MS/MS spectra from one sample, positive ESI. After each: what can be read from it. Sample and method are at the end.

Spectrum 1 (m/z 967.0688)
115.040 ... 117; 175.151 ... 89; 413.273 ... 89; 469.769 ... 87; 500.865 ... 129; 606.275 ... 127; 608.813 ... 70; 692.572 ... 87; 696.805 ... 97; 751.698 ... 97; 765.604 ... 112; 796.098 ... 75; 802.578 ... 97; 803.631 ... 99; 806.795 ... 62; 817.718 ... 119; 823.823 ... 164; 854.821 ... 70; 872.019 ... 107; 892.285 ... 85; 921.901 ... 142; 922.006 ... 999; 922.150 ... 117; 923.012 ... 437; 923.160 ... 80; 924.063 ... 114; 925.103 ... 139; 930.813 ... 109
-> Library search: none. No confident formula. Neutral losses: HNCO to 924.063. Low-mass fragments fit 115.040 C5H7O3+. Retention 2.1 min.

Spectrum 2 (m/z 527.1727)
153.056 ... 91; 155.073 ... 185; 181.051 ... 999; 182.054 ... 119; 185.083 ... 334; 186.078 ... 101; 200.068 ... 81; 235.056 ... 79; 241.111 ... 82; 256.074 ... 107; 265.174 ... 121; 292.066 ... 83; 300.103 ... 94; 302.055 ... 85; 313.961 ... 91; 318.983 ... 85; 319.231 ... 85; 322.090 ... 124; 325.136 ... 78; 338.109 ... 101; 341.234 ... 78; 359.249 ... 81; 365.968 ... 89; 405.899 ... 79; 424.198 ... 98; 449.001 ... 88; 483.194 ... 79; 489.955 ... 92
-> Best ion formula, uncertain: C24H31O13+. A better scan would help confirm this. Retention 4.1 min.

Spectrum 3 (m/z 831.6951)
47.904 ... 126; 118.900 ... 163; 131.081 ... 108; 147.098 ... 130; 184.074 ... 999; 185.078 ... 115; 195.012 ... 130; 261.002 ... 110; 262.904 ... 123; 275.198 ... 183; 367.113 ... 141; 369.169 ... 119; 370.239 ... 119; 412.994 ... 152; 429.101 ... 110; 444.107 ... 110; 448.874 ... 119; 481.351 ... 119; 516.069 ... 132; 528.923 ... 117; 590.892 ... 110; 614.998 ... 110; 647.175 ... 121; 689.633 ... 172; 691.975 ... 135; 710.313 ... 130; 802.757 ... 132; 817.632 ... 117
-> Tentatively the lipid SM 42:0;O4 (C47H97N2O8P, [M+H-H2O]+). Retention 6.8 min.

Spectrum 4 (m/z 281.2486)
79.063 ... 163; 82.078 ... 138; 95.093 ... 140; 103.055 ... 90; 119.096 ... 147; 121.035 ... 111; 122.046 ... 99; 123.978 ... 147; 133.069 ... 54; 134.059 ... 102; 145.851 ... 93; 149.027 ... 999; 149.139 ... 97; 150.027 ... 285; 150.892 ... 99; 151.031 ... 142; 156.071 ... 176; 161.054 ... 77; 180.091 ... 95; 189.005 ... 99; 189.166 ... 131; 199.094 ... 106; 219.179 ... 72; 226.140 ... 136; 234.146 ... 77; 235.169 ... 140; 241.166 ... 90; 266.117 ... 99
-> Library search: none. No confident formula. Retention 7.8 min.

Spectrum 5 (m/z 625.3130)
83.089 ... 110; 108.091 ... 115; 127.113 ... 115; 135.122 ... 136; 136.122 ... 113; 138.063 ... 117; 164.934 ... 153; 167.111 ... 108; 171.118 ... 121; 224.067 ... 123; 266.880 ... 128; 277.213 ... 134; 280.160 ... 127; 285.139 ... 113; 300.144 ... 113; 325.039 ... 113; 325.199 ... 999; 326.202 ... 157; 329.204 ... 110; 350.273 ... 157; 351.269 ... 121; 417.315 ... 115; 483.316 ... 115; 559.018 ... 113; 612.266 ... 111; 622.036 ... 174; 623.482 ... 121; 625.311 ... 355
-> Best ion formula, uncertain: C34H50KO8+. This ion alone may not settle the call. Some main peaks are unassigned, so the spectrum may be mixed. Retention 7.9 min.

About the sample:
Organism or sample type: Mus musculus
MS platform: maXis
Study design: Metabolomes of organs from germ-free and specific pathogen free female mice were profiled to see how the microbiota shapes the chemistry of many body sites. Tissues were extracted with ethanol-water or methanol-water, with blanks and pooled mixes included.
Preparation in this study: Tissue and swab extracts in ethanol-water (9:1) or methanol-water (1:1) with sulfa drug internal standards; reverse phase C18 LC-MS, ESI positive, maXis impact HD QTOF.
Sample: extract: ethanol-water (9:1); health: healthy; method: extraction ethanol-water (9:1); C18 positive ESI; sex: female; genotype: germ free
Study: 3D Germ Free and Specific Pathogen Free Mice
